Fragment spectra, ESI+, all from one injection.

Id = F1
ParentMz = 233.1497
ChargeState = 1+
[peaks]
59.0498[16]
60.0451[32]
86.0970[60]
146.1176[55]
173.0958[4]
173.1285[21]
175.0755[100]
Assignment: Losses from the precursor: C2H4O2 to 173.1285. Peaks explained: 146.1176 C7H16NO2+, 86.0970 C5H12N+, 60.0451 C2H6NO+. C10H21N2O4+; most likely C10H20N2O4 as [M+H]+. No structure assigned. Likely class: Carboxylic acids and derivatives. Confidence 0.92. Elutes at 115 s.
Possible structures for C10H20N2O4 [M+H]+ (probability): CCC(C)C(NC(=O)C(N)CO)C(=O)OC (in silico) (0.12) | something else (0.88)

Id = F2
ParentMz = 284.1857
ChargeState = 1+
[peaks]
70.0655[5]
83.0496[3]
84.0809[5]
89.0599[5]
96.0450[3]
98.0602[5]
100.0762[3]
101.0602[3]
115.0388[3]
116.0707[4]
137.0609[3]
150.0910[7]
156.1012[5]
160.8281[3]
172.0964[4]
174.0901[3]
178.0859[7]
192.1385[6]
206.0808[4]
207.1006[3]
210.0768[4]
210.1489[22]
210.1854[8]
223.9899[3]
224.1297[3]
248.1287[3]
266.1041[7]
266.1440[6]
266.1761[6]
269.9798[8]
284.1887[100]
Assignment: Losses from the precursor: H2O to 266.1761, C2H2O3 to 210.1854. By mass alone: 98.0602 C5H8NO+, 89.0599 C4H9O2+, 70.0655 C4H8N+. No formula scored well. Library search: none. Elutes at 119 s.

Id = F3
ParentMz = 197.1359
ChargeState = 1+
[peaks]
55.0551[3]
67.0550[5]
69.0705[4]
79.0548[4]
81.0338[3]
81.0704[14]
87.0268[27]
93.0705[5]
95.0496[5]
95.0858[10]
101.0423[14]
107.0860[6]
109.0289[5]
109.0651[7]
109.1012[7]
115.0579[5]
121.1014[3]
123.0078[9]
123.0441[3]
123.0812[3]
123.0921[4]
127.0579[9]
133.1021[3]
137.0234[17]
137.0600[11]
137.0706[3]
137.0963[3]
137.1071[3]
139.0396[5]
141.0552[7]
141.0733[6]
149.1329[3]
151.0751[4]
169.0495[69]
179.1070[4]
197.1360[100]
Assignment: By mass alone: 109.1012 C8H13+, 95.0858 C7H11+, 81.0704 C6H9+. No formula scored well. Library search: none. Elutes at 120 s.

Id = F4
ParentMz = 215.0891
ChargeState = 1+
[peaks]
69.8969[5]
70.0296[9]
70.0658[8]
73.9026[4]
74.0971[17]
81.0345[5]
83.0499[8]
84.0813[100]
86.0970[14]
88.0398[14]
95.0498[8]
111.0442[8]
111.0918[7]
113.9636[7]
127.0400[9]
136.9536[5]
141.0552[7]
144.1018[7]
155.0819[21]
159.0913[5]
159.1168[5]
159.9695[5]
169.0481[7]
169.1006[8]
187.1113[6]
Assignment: By mass alone: 155.0819 C7H11N2O2+, 141.0552 C7H9O3+, 84.0813 C5H10N+. No formula scored well. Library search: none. Elutes at 114 s.

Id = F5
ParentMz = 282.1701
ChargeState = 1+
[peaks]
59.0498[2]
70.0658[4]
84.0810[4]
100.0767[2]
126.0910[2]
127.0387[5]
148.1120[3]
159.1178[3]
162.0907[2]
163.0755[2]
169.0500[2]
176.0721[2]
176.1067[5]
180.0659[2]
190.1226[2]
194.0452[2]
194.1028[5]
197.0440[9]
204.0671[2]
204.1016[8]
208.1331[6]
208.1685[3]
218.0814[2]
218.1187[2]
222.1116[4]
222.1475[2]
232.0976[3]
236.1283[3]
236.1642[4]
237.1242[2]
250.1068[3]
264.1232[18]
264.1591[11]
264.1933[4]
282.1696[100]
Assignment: Losses from the precursor: H2O to 264.1591, CH2O2 to 236.1642, C2H6O to 236.1283. Ion formula C15H24NO4+; adduct and structure open. Confidence 0.97. Elutes at 120 s.

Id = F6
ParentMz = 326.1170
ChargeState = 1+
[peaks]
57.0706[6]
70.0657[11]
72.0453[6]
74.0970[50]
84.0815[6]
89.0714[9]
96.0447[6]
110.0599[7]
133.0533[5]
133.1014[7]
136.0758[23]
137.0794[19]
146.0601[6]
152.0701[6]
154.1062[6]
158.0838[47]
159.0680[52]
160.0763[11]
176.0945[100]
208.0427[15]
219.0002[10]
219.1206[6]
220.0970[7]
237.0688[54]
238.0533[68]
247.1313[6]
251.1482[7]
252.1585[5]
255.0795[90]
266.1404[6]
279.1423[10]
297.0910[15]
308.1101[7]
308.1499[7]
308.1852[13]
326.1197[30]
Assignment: Main product ions: 255.0795 C11H15N2O3S+, 238.0533 C11H12NO3S+, 237.0688 C11H13N2O2S+, 208.0427 C10H10NO2S+, 136.0758 C8H10NO+, 74.0970 C4H12N+. C14H20N3O4S+; most likely C14H19N3O4S as [M+H]+. No structure assigned. Confidence 0.76. Elutes at 116 s.

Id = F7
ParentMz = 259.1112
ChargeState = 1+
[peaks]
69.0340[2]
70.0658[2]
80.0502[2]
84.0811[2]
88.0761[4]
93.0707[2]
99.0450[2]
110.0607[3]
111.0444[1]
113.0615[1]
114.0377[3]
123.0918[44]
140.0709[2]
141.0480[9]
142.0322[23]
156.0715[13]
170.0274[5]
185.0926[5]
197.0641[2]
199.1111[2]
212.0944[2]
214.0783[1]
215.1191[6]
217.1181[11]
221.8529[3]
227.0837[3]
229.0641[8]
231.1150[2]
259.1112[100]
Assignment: Main product ions: 142.0322 C6H8NOS+, 141.0480 C6H9N2S+, 123.0918 C7H11N2+. C11H19N2O3S+; most likely C11H18N2O3S as [M+H]+. No structure assigned. Confidence 0.74. Elutes at 114 s.

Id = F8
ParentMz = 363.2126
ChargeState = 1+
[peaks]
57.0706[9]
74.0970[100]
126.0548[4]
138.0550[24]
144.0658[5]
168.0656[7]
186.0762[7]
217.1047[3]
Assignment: By mass alone: 138.0550 C7H8NO2+, 74.0970 C4H12N+. Formula candidates: C16H31N2O7+, score 0.62. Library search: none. Elutes at 117 s.

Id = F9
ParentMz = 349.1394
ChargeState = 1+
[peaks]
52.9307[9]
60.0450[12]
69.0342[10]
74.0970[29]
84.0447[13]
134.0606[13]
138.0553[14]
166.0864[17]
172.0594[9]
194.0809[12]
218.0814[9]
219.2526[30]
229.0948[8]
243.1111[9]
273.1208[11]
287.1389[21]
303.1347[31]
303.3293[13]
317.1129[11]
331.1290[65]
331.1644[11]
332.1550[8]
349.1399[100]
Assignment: Losses from the precursor: H2O to 331.1290, CH4O to 317.1129, CH2O2 to 303.1347. Main product ions: 331.1290 C17H19N2O5+, 303.1347 C16H19N2O4+, 287.1389 C16H19N2O3+, 74.0970 C4H12N+. C17H21N2O6+; most likely C17H20N2O6 as [M+H]+. No structure assigned. Confidence 0.76. Elutes at 116 s.
Possible structures for C17H20N2O6 [M+H]+ (probability): COc1cc2c(cc1OC)CN1C(=O)N(CCCC(=O)O)C(=O)C1C2 (0.17) | something else (0.83)

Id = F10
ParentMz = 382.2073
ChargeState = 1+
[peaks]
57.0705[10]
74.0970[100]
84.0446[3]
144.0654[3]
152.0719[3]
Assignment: By mass alone: 74.0970 C4H12N+. Formula candidates: C16H32NO9+, score 0.67. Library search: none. Elutes at 112 s.

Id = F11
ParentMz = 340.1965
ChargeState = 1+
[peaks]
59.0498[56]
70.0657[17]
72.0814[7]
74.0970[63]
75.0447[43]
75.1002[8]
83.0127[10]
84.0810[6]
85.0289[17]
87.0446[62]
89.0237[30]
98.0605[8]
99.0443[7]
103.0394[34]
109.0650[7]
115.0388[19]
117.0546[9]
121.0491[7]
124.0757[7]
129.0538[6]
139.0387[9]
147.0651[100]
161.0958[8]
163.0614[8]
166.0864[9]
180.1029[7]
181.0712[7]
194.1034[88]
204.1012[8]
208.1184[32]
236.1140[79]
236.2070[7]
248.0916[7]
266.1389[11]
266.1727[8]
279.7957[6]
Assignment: Main product ions: 236.1140 C9H18NO6+, 194.1034 C7H16NO5+, 147.0651 C6H11O4+. Ion formula probably C14H30NO8+. Confidence 0.80. Elutes at 116 s.

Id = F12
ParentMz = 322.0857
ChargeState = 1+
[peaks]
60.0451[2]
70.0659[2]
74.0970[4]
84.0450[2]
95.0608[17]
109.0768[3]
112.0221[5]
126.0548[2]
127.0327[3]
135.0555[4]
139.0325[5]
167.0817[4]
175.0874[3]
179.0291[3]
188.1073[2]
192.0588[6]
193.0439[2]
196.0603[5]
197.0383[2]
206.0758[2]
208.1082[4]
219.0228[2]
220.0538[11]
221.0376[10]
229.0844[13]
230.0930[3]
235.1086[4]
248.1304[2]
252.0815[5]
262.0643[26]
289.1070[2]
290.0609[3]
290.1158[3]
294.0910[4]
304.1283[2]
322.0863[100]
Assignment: Losses from the precursor: CO to 294.0910, CH4O to 290.0609, C2H4O2 to 262.0643. Formula candidates: C14H16N3O4S+, score 0.84. Top candidate: [M+H]+ of C14H15N3O4S. If C14H16N3O4S+: main product ions: 262.0643 C12H12N3O2S+, 220.0538 C10H10N3OS+, 95.0608 C5H7N2+. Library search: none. Elutes at 119 s.

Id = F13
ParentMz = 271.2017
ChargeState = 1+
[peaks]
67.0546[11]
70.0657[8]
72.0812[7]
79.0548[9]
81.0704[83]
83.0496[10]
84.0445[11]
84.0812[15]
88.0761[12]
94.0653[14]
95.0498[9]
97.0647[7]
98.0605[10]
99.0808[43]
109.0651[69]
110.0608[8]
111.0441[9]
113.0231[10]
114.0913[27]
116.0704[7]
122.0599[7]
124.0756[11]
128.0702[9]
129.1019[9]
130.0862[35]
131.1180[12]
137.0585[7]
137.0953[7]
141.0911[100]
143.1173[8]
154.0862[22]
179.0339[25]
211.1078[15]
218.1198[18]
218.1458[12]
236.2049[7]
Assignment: C14H27N2O3+; most likely C14H26N2O3 as [M+H]+. No structure assigned. Confidence 0.81. Elutes at 121 s.

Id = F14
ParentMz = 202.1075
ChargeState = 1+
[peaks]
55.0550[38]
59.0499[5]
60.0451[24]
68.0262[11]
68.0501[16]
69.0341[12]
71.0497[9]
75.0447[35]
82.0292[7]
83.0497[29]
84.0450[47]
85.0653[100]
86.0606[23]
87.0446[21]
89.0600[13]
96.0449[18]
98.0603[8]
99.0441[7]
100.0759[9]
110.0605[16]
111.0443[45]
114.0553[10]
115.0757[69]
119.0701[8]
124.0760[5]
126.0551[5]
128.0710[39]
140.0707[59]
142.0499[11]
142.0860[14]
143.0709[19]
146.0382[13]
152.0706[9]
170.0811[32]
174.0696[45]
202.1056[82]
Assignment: Losses from the precursor: CH4O to 170.0811, C2H4O2 to 142.0860, C3H9NO2 to 111.0443. Formula candidates: C9H16NO4+, score 0.75. If C9H16NO4+: fragment formulas: 140.0707 C7H10NO2+, 115.0757 C6H11O2+, 85.0653 C5H9O+, 84.0450 C4H6NO+. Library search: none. Elutes at 113 s.

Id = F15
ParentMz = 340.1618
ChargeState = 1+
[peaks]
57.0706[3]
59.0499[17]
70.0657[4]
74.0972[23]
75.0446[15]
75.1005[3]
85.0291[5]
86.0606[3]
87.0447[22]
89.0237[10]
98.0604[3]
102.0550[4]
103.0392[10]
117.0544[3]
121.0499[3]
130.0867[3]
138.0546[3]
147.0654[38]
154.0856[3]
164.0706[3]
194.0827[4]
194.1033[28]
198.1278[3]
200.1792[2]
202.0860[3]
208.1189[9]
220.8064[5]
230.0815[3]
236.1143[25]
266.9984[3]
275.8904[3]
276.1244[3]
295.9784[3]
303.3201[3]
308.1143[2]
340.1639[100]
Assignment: Losses from the precursor: C5H8O4 to 208.1189, C6H10O4 to 194.1033. By mass alone: 147.0654 C6H11O4+, 87.0447 C4H7O2+, 75.0446 C3H7O2+. No formula scored well. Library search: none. Elutes at 117 s.

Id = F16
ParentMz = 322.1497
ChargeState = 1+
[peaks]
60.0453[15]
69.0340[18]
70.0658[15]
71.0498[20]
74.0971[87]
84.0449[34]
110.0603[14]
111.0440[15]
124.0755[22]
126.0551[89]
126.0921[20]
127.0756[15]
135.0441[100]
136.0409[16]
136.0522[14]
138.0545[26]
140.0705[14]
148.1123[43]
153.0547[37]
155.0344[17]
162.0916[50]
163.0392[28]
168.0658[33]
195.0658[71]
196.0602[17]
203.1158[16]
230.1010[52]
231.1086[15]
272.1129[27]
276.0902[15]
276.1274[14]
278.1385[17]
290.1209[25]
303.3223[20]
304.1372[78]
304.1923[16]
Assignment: Peaks explained: 195.0658 C10H11O4+, 162.0916 C10H12NO+, 148.1123 C10H14N+, 135.0441 C8H7O2+, 126.0551 C6H8NO2+, 74.0971 C4H12N+. Ion formula probably C13H24NO8+. Confidence 0.81. Elutes at 113 s.
Possible structures for C13H23NO8 [M+H]+ (probability): CC1OC(O)C(O)C(O)C1NC1C=C(CO)C(O)C(O)C1O (0.09) | Salbostatin, OCC1=CC(NC2COC(CO)C(O)C2O)C(O)C(O)C1O (0.08) | COC1OC(C)C(NC(=O)C(O)CCOC(C)=O)C(O)C1O (0.07) | CCOC(=O)C(C)OC1OC(CO)C(O)C(O)C1NC(C)=O (0.07) | something else (0.69)

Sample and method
Source given for the study: environmental samples
Acquired on: Q Exactive HF
Preparation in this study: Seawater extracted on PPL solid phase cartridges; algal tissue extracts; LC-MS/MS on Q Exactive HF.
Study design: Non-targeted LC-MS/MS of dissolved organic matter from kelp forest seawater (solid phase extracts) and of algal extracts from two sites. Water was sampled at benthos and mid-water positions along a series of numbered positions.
Sample metadata: extract: PPL solid phase extraction; setting: kelp forest site 1; material: seawater dissolved organic matter; water position: Benthos
Study: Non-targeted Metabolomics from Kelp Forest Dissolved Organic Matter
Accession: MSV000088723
